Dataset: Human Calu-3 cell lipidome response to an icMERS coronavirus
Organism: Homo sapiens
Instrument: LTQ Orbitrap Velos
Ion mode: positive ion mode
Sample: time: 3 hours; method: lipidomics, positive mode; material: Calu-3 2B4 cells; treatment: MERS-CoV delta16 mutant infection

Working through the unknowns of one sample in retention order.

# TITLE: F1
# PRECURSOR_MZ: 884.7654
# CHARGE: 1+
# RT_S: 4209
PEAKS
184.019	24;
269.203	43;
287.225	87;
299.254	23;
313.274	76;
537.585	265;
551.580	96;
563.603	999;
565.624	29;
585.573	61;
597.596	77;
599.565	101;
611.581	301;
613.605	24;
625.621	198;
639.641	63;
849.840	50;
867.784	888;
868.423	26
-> Tentative composition C56H102NO6+.

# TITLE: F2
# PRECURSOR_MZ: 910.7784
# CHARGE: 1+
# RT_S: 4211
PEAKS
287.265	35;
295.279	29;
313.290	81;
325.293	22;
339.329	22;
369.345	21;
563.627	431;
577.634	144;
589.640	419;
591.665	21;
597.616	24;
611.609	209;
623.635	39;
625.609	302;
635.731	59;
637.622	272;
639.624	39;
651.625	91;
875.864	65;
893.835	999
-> Tentative composition C58H104NO6+. A better scan would help confirm this.

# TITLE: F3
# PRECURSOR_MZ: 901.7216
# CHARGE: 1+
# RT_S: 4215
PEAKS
91.054	6;
93.069	6;
95.085	18 <C7H11+>;
97.101	5;
109.101	15 <C8H13+>;
121.101	6;
123.116	9;
131.085	5;
137.132	5;
184.073	16;
239.236	20 <C16H31O+>;
351.228	75 <C22H32NaO2+>;
551.501	135;
552.505	21;
573.484	94;
574.488	12;
595.472	9;
601.511	7;
602.516	9;
604.534	5;
617.452	21 <C39H62NaO4+>;
623.502	107;
624.505	16;
645.484	246 <C41H66NaO4+>;
646.487	41;
651.531	6;
673.514	20 <C43H70NaO4+>;
901.722	999 <C57H98NaO6+ precursor>
-> Tentative composition C57H98NaO6+.

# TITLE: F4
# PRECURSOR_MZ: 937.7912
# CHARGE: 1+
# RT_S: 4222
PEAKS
91.054	497 <C7H7+>;
93.069	468 <C7H9+>;
95.085	999 <C7H11+>;
97.101	304 <C7H13+>;
105.069	368 <C8H9+>;
107.085	374 <C8H11+>;
109.101	694 <C8H13+>;
117.069	336 <C9H9+>;
119.085	380 <C9H11+>;
121.101	568 <C9H13+>;
123.116	270 <C9H15+>;
129.070	135 <C10H9+>;
131.085	491 <C10H11+>;
133.101	321 <C10H13+>;
135.116	451 <C10H15+>;
145.101	363 <C11H13+>;
147.117	183 <C11H15+>;
149.132	215 <C11H17+>;
159.116	249 <C12H15+>;
171.117	125 <C13H15+>;
173.133	162 <C13H17+>;
184.073	130 <C9H12O4+•>;
185.131	140 <C14H17+>;
201.163	145 <C15H21+>;
283.262	284 <C18H35O2+>;
311.294	594 <C20H39O2+>;
918.929	148;
919.928	196
-> Tentative composition C59H105N2O6+. Another ion of the same compound would help confirm this.

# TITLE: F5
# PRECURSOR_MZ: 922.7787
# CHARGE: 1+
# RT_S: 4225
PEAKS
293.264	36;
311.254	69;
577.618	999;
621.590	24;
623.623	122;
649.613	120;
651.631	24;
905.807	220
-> Tentative composition C59H104NO6+.

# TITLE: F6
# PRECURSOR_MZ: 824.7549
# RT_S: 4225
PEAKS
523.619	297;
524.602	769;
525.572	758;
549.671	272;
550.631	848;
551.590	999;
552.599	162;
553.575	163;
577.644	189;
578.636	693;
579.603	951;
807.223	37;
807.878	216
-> Tentative composition C51H100NO6+. What was isolated is the M+2 isotope of that ion.

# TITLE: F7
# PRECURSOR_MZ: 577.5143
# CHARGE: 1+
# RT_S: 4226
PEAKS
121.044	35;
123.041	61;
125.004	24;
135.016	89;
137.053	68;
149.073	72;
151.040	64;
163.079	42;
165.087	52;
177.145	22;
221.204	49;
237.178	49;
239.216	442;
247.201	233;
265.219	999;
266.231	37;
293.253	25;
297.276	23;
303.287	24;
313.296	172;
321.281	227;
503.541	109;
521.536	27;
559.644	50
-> Tentative composition C37H69O4+. A better scan would help confirm this.

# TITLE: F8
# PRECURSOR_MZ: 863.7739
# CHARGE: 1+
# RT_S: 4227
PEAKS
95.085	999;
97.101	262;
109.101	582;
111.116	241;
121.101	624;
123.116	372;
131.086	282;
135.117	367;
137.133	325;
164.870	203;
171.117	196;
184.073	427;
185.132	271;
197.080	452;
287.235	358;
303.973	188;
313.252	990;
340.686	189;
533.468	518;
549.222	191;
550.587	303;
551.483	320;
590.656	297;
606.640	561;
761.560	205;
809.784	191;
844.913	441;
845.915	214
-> Small ions: 137.133 C10H17+, 135.117 C10H15+, 131.086 C10H11+, 123.116 C9H15+, 121.101 C9H13+, 111.116 C8H15+, 109.101 C8H13+, 97.101 C7H13+, 95.085 C7H11+. No confident formula. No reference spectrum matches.

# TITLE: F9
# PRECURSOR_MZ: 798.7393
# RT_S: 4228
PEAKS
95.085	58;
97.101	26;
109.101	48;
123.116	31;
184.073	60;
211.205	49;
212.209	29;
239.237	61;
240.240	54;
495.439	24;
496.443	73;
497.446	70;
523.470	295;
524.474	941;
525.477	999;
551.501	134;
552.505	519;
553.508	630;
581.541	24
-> Tentative composition C49H98NO6+. What was isolated is the M+2 isotope of that ion.

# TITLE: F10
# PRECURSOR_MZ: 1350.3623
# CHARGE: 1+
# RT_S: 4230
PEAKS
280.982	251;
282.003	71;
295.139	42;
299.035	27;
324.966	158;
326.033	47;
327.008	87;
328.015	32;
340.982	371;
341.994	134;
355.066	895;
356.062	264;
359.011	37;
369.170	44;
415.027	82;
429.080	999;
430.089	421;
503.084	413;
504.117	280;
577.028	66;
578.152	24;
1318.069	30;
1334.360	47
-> Likely siloxane background ion. A better scan would help confirm this.

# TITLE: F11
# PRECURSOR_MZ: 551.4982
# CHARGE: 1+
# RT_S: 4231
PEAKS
93.069	105 <C7H9+>;
94.073	27;
95.085	999 <C7H11+>;
96.088	152;
97.101	307 <C7H13+>;
98.104	52;
107.085	88 <C8H11+>;
108.089	26;
109.101	606 <C8H13+>;
110.104	104;
111.116	114 <C8H15+>;
112.120	27;
121.101	189 <C9H13+>;
122.104	75;
123.116	276 <C9H15+>;
124.120	49;
135.116	161 <C10H15+>;
136.120	72;
137.132	118 <C10H17+>;
149.132	57 <C11H17+>;
150.135	36;
151.148	38;
163.148	23;
165.163	22;
239.236	41 <C16H31O+>;
296.330	154;
534.595	42;
551.498	64 <C35H67O4+ precursor>
-> Tentative composition C35H67O4+. A better scan would help confirm this.

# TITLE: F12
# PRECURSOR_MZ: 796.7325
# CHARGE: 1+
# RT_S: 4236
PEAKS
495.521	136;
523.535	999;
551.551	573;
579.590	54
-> Ion formula C49H98NO6+; adduct and structure open. A better scan would help confirm this.

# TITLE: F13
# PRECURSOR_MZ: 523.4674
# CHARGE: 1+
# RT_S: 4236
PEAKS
95.085	624 <C7H11+>;
97.101	173 <C7H13+>;
109.101	437 <C8H13+>;
111.116	111 <C8H15+>;
123.116	247 <C9H15+>;
125.132	20;
137.132	134 <C10H17+>;
151.148	47 <C11H19+>;
165.163	16;
193.194	42 <C14H25+>;
211.205	225 <C14H27O+>;
221.226	26 <C16H29+>;
239.236	142 <C16H31O+>;
523.470	999 <C33H63O4+ precursor>
-> Tentative composition C33H63O4+.

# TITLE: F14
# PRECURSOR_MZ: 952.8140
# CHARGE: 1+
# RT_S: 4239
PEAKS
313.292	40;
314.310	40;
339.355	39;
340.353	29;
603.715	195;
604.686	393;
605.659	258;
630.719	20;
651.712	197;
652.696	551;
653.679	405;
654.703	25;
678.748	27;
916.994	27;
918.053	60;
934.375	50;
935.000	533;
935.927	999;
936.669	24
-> Tentative composition C61H108NO6+. What was isolated is the M+2 isotope of that ion.

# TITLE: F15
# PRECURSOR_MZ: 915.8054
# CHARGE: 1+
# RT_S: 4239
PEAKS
95.085	713 <C7H11+>;
96.113	206;
97.984	229;
109.101	425 <C8H13+>;
135.116	249 <C10H15+>;
137.129	198;
181.052	233 <C12H7NO+•>;
285.776	235;
313.253	498 <C22H33O+>;
347.826	213;
351.227	421 <C19H31N2O4+>;
388.478	221;
515.151	212;
565.515	999 <C36H69O4+>;
576.876	238;
587.503	578 <C38H67O4+>;
645.484	807;
659.498	771;
668.526	255
-> Tentative composition C57H107N2O6+. Another ion of the same compound would help confirm this.

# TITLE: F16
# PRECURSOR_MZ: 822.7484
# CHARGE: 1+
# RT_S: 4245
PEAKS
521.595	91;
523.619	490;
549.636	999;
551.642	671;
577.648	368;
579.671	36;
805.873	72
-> Ion formula C51H100NO6+; adduct and structure open. A better scan would help confirm this.

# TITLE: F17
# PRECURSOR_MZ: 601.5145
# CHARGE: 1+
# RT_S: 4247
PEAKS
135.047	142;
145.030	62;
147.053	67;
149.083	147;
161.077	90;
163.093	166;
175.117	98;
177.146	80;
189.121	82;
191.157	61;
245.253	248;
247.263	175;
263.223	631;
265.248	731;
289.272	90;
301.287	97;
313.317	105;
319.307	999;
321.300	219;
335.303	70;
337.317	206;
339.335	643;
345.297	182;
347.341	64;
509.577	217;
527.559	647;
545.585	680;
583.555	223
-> Tentative composition C39H69O4+. A better scan would help confirm this. Much of the strong signal is not assigned to this ion.

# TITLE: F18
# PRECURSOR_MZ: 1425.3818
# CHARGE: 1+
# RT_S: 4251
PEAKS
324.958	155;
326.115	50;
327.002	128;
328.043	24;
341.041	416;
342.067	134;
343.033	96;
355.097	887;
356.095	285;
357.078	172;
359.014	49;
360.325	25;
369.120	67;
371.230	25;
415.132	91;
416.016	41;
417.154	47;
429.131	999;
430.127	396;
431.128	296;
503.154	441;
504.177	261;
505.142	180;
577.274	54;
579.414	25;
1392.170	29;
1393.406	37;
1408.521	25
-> Likely siloxane background ion. A better scan would help confirm this.

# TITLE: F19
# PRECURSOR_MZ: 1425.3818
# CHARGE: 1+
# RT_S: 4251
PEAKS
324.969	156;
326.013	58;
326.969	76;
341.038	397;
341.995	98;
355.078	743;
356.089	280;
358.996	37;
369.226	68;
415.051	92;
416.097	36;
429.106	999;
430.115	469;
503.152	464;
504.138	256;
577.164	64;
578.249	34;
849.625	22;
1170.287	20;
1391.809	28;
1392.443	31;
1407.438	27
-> Likely siloxane background ion. A better scan would help confirm this.
